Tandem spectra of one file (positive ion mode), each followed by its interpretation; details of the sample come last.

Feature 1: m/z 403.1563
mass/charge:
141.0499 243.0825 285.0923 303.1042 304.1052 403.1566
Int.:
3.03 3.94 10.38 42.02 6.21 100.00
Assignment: Best ion formula, uncertain: C16H28NaO10+. (p = 0.63). tR 3.5 min.
Annotated peaks: m/z 403.1566 C16H28NaO10+ precursor; m/z 303.1042 C11H20NaO8+; m/z 243.0825 C9H16NaO6+

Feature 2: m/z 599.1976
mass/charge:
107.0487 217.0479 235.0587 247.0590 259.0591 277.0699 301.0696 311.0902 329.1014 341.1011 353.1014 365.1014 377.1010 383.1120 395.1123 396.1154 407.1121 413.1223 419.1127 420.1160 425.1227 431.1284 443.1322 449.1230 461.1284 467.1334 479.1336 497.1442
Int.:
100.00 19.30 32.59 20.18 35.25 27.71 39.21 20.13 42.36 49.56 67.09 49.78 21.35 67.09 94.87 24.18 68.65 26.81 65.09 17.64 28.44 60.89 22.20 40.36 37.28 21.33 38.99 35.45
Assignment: Likely Phloretin + C-Hex, C-Hex, O=C(CCc1ccc(O)cc1)c1c(O)c(C2OC(CO)C(O)C(O)C2O)c(O)c(C2OC(CO)C(O)C(O)C2O)c1O (C27H34O15, [M+H]+). Class: Linear 1,3-diarylpropanoids. (p = 0.76). tR 3.8 min.
Annotated peaks: m/z 497.1442 C26H25O10+; m/z 479.1336 C26H23O9+; m/z 467.1334 C25H23O9+; m/z 461.1284 C19H25O13+; m/z 449.1230 C25H21O8+; m/z 419.1127 C24H19O7+; m/z 341.1011 C19H17O6+; m/z 329.1014 C18H17O6+; m/z 311.0902 C18H15O5+; m/z 301.0696 C16H13O6+; m/z 277.0699 C14H13O6+; m/z 259.0591 C14H11O5+; m/z 247.0590 C13H11O5+; m/z 235.0587 C12H11O5+; m/z 107.0487 C7H7O+ hydroxybenzyl
Possible structures for C27H34O15 [M+H]+ (probability): Phloretin + C-Hex, C-Hex, O=C(CCc1ccc(O)cc1)c1c(O)c(C2OC(CO)C(O)C(O)C2O)c(O)c(C2OC(CO)C(O)C(O)C2O)c1O 0.76; O=C(CCc1cc(C2OC(CO)C(O)C(O)C2O)c(O)c(C2OC(CO)C(O)C(O)C2O)c1)c1c(O)cc(O)cc1O 0.04; none of these 0.20

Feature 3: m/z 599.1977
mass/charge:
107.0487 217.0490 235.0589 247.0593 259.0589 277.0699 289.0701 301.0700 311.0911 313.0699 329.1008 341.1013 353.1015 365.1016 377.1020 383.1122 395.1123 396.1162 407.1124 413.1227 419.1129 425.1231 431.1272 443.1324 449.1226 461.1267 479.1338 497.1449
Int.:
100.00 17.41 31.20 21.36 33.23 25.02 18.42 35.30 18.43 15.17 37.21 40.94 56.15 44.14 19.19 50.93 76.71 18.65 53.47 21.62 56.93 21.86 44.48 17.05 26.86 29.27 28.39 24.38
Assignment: Likely Phloretin + C-Hex, C-Hex, O=C(CCc1ccc(O)cc1)c1c(O)c(C2OC(CO)C(O)C(O)C2O)c(O)c(C2OC(CO)C(O)C(O)C2O)c1O (C27H34O15, [M+H]+). (p = 0.76). tR 3.8 min.
Annotated peaks: m/z 497.1449 C26H25O10+; m/z 479.1338 C26H23O9+; m/z 461.1267 C19H25O13+; m/z 449.1226 C25H21O8+; m/z 419.1129 C24H19O7+; m/z 341.1013 C19H17O6+; m/z 329.1008 C18H17O6+; m/z 313.0699 C17H13O6+; m/z 311.0911 C18H15O5+; m/z 301.0700 C16H13O6+; m/z 289.0701 C15H13O6+; m/z 277.0699 C14H13O6+; m/z 259.0589 C14H11O5+; m/z 247.0593 C13H11O5+; m/z 235.0589 C12H11O5+; m/z 217.0490 C12H9O4+; m/z 107.0487 C7H7O+ hydroxybenzyl
Possible structures for C27H34O15 [M+H]+ (probability): Phloretin + C-Hex, C-Hex, O=C(CCc1ccc(O)cc1)c1c(O)c(C2OC(CO)C(O)C(O)C2O)c(O)c(C2OC(CO)C(O)C(O)C2O)c1O 0.76; O=C(CCc1cc(C2OC(CO)C(O)C(O)C2O)c(O)c(C2OC(CO)C(O)C(O)C2O)c1)c1c(O)cc(O)cc1O 0.04; none of these 0.20

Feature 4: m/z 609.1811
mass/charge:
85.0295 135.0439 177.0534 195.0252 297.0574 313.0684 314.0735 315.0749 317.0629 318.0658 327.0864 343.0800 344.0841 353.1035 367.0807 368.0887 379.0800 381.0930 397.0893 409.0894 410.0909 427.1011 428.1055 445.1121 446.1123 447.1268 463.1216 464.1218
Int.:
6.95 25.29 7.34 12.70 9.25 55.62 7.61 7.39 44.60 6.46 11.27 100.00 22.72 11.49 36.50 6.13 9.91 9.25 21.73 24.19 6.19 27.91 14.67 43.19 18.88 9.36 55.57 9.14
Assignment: Tentatively Diosmetin 8-C-(2''-rhamnosylglucoside), COc1ccc(-c2cc(=O)c3c(O)cc(O)c(C4OC(CO)C(O)C(O)C4OC4OC(C)C(O)C(O)C4O)c3o2)cc1O or a related isomer (C28H32O15, [M+H]+). (p = 0.51). tR 3.9 min.
Annotated peaks: m/z 463.1216 C22H23O11+; m/z 447.1268 C22H23O10+; m/z 445.1121 C22H21O10+; m/z 427.1011 C22H19O9+; m/z 397.0893 C21H17O8+; m/z 367.0807 C20H15O7+; m/z 353.1035 C20H17O6+; m/z 343.0800 C18H15O7+; m/z 327.0864 C18H15O6+; m/z 135.0439 C8H7O2+

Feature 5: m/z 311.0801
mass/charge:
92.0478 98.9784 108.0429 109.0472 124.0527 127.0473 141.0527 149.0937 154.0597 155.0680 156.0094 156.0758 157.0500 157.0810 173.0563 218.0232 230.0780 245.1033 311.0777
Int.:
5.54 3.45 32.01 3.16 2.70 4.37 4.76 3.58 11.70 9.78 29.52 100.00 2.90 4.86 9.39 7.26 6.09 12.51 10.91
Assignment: Likely Sulfadimethoxine, COc1cc(NS(=O)(=O)c2ccc(N)cc2)nc(OC)n1 (C12H14N4O4S, [M+H]+). (p = 0.78). tR 4.4 min.
Annotated peaks: m/z 311.0777 C12H15N4O4S+ precursor; m/z 245.1033 C12H13N4O2+ (H2O2S lost); m/z 218.0232 C6H8N3O4S+ from *S(=O)(=O)Nc1cc(OC)nc(OC)n1; m/z 173.0563 C6H9N2O4+; m/z 156.0758 C6H10N3O2+ from *Nc1cc(OC)nc(OC)n1; m/z 156.0094 C4H4N4OS+•; m/z 108.0429 C4H4N4+•
Possible structures for C12H14N4O4S [M+H]+ (probability): Sulfadimethoxine, COc1cc(NS(=O)(=O)c2ccc(N)cc2)nc(OC)n1 0.78; sulphamoprine, COc1cc(OC)nc(NS(=O)(=O)c2ccc(N)cc2)n1 0.09; Sulfadoxine, COc1ncnc(NS(=O)(=O)c2ccc(N)cc2)c1OC 0.05; none of these 0.08

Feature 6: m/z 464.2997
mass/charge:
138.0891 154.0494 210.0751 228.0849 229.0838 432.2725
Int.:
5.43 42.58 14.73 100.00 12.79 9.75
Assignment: Ranked ion formulas (unconfirmed): C24H43NNaO6+ 0.11. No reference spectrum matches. tR 5.3 min.

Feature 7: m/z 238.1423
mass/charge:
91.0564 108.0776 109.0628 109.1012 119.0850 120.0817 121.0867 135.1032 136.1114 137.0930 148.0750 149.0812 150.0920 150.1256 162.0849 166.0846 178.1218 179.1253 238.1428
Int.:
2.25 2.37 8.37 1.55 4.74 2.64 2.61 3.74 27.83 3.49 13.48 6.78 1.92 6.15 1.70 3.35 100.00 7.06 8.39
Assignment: C13H20NO3+; most likely C13H19NO3 as [M+H]+. No structure assigned. (p = 0.86). tR 5.4 min.
Annotated peaks: m/z 238.1428 C13H20NO3+ precursor; m/z 178.1218 C11H16NO+ (C2H4O2 lost); m/z 148.0750 C9H10NO+ (C4H10O2 lost); m/z 136.1114 C9H14N+; m/z 119.0850 C9H11+

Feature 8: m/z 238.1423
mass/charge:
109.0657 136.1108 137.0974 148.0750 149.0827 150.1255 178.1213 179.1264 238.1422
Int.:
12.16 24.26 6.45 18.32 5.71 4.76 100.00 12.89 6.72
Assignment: Best ion formula, uncertain: C13H20NO3+. This scan alone may not settle the call. tR 5.4 min.

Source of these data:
Source given for the study: food metagenome
MS platform: maXis
Preparation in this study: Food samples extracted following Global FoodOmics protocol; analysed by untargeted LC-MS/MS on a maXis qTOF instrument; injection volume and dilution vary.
Run details: method: dilution 1x; material: kumquat peel only;Organic, USA; washed; (Jimbos)
Dataset: GFOP - subsets - Qemistree
Accession: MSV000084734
